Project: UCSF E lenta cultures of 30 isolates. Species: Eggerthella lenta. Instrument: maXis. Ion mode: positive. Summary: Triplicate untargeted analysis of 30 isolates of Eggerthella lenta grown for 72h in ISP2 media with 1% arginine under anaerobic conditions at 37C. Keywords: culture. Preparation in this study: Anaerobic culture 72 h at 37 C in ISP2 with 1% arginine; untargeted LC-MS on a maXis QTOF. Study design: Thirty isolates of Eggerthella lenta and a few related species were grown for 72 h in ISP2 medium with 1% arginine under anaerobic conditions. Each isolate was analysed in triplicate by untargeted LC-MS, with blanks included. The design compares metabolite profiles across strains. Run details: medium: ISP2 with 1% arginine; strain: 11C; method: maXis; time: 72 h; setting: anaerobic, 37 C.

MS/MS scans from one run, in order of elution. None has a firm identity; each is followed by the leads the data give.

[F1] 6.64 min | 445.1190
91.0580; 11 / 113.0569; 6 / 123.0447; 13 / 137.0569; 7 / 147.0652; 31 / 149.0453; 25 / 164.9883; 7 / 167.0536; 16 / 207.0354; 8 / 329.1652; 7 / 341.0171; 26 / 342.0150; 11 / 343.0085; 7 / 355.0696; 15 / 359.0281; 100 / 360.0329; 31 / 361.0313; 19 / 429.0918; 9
Ion formula probably C20H26KN2O5S+. A better scan would help confirm this. Some main peaks are unassigned, so the spectrum may be mixed.

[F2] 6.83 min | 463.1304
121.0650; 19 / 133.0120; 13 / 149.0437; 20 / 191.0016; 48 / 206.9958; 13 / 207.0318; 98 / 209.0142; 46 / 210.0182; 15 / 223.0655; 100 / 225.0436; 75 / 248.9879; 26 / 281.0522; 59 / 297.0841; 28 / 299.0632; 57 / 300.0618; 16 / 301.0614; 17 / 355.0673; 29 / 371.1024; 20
No confident formula. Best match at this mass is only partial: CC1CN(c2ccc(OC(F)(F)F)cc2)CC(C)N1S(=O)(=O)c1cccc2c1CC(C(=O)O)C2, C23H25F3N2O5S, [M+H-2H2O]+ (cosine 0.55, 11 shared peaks).

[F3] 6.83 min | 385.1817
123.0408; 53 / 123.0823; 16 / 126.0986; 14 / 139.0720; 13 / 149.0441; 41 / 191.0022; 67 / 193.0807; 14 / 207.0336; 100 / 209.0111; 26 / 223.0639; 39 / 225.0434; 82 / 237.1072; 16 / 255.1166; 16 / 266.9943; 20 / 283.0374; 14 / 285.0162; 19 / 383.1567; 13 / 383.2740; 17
Likely siloxane background ion. A better scan would help confirm this. Confidence 0.93.

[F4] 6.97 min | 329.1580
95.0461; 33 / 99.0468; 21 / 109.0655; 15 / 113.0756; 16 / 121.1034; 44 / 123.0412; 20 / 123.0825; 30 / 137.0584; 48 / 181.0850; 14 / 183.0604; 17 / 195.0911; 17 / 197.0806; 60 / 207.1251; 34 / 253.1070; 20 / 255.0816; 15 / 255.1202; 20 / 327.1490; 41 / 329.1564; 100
Low-mass fragments fit 109.0655 C7H9O+. No confident formula. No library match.

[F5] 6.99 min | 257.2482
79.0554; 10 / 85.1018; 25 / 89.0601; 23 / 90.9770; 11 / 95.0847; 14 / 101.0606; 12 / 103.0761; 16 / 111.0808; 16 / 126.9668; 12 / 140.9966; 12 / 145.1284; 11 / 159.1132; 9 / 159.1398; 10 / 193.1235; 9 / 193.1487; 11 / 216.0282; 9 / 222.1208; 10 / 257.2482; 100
Ion formula C16H33O2+; adduct and structure open.

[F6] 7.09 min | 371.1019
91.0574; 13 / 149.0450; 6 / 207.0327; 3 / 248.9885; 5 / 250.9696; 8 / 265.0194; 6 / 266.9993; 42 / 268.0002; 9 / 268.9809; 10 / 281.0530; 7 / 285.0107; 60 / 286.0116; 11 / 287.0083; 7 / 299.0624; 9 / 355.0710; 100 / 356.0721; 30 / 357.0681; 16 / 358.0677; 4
Likely siloxane background ion. Confidence 0.95.

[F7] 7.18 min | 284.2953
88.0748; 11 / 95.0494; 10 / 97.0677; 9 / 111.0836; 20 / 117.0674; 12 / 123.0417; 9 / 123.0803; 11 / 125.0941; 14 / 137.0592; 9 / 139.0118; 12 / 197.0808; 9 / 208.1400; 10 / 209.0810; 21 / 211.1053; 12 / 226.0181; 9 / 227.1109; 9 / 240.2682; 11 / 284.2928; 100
No confident formula. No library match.

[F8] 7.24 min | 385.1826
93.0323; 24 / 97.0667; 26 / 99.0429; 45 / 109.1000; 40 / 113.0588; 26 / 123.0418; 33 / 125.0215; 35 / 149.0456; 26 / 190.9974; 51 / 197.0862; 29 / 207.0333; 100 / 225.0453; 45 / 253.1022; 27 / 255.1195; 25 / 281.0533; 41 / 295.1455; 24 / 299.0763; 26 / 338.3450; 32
Likely siloxane background ion. A better scan would help confirm this. Confidence 0.93.

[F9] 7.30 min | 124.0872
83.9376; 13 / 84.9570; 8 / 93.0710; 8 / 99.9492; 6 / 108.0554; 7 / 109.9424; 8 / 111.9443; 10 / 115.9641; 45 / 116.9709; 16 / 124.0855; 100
Low-mass fragments fit 108.0554 C5H6N3+. No confident formula. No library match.

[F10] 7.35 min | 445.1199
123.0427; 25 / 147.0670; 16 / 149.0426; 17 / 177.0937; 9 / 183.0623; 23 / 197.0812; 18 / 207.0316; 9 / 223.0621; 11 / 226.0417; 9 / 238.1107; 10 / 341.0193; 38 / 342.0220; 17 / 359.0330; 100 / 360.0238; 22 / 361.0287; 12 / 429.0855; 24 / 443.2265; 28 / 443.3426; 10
Ion formula probably C20H26KN2O5S+. A better scan would help confirm this.

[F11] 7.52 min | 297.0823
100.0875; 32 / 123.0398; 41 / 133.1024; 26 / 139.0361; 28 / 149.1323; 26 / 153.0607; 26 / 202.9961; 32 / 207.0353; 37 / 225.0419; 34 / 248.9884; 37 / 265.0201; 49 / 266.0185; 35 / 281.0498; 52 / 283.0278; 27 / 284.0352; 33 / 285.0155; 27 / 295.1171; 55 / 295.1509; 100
Ion formula probably C12H13F3N2NaO2+. A better scan would help confirm this. Some main peaks are unassigned, so the spectrum may be mixed.

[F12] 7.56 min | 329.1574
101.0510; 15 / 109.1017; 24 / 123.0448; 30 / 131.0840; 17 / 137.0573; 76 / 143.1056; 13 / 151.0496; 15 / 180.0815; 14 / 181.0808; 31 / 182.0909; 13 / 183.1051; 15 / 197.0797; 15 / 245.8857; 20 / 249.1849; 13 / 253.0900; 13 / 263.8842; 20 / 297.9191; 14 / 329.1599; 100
Ion formula probably C14H26NaO7+. Another ion of the same compound would help confirm this.

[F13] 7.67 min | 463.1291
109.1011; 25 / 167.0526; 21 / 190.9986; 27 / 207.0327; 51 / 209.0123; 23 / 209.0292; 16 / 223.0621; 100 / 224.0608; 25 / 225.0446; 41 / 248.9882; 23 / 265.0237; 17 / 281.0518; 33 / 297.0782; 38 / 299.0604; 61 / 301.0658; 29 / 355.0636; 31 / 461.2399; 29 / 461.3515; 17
Low-mass fragments fit 109.1011 C8H13+. No confident formula. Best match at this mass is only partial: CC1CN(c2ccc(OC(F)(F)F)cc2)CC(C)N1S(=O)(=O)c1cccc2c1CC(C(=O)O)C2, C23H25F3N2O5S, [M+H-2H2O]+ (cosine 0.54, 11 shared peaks).

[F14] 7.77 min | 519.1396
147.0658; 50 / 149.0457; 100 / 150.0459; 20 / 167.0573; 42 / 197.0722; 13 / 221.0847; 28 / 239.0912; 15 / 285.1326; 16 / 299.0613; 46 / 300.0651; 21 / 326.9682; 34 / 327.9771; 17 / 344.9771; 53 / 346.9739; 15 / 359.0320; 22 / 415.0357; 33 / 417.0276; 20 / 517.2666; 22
Likely siloxane background ion. Confidence 0.95.

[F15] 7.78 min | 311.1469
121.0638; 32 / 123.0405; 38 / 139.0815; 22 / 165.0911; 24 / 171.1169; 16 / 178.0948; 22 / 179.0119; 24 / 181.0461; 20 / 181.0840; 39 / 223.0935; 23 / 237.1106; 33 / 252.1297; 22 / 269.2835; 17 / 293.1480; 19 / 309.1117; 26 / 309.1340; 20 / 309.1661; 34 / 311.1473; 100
Ion formula probably C14H24NaO6+. A better scan would help confirm this.

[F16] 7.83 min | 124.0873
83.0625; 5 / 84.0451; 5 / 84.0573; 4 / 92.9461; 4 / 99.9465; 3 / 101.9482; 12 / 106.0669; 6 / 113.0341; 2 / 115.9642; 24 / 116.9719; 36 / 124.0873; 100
Ion formula probably C6H10N3+.

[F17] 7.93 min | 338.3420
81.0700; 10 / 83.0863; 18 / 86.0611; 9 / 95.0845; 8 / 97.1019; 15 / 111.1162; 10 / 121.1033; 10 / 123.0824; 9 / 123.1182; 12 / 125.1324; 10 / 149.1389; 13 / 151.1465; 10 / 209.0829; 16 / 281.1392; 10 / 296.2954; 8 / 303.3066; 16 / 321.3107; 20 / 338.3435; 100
Ion formula C22H44NO+; adduct and structure open.

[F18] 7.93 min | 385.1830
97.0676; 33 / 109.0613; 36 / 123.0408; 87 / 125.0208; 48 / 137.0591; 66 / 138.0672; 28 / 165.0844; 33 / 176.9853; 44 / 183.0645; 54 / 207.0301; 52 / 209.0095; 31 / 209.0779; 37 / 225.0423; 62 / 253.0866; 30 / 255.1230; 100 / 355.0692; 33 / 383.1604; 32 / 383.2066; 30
Likely siloxane background ion. A better scan would help confirm this. Confidence 0.93.

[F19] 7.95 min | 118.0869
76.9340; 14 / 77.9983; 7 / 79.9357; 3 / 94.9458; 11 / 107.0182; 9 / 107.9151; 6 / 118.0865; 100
Ion formula probably C5H12NO2+.

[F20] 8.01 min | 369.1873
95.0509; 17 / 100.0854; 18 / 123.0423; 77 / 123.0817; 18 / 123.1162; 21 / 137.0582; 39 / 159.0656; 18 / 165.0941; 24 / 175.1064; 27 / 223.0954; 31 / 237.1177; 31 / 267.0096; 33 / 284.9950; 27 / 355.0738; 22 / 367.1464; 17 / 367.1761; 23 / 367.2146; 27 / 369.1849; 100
Low-mass fragments fit 123.0817 C8H11O+. No confident formula. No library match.

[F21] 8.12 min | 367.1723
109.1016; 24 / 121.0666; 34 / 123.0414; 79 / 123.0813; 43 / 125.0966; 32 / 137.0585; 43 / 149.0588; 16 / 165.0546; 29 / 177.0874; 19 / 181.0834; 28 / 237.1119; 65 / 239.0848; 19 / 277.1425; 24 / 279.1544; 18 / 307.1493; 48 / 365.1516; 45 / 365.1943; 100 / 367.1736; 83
Ion formula probably C17H28NaO7+. The call may need more than this one scan.

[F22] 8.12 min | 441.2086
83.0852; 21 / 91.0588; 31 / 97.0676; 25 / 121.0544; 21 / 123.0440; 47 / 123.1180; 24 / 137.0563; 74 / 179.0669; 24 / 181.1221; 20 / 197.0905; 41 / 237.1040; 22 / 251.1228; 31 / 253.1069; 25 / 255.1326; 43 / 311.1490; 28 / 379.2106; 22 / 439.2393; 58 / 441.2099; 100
Low-mass fragments fit 123.1180 C9H15+, 83.0852 C6H11+. No confident formula. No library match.

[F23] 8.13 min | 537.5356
80.0228; 5 / 99.0792; 3 / 111.0480; 4 / 116.0694; 4 / 121.0608; 3 / 151.0736; 3 / 169.0877; 3 / 211.0977; 6 / 236.1346; 4 / 253.1017; 3 / 265.1473; 3 / 281.2977; 18 / 282.2798; 100 (C18H36NO+) / 283.2845; 19 / 299.3023; 20 / 300.3097; 3 / 535.2496; 6 / 537.5384; 31 (C34H69N2O2+ (precursor))
Ion C34H69N2O2+, likely [M+H]+ of C34H68N2O2; structure open. A better scan would help confirm this. Confidence 0.83.
Chance of each structure for C34H68N2O2 [M+H]+: N-[2-(hexadecanoylamino)ethyl]hexadecanamide, CCCCCCCCCCCCCCCC(=O)NCCNC(=O)CCCCCCCCCCCCCCC 16%; 2-hexyl-N-[2-(2-hexyldecanoylamino)ethyl]decanamide, CCCCCCCCC(CCCCCC)C(=O)NCCNC(=O)C(CCCCCC)CCCCCCCC 5%; something else 79%

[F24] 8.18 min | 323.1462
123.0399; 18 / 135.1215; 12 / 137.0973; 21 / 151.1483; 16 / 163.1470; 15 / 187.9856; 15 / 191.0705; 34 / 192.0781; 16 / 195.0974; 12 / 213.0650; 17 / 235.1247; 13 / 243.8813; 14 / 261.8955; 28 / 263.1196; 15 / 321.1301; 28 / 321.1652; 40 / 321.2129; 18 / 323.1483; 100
Low-mass fragments fit 151.1483 C11H19+, 137.0973 C9H13O+. No confident formula. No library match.

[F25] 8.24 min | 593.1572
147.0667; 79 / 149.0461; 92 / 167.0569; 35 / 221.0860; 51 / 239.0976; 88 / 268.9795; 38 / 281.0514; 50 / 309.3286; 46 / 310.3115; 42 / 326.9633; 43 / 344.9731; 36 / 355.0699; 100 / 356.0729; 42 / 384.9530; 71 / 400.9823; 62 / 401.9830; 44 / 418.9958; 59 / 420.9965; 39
No confident formula. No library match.
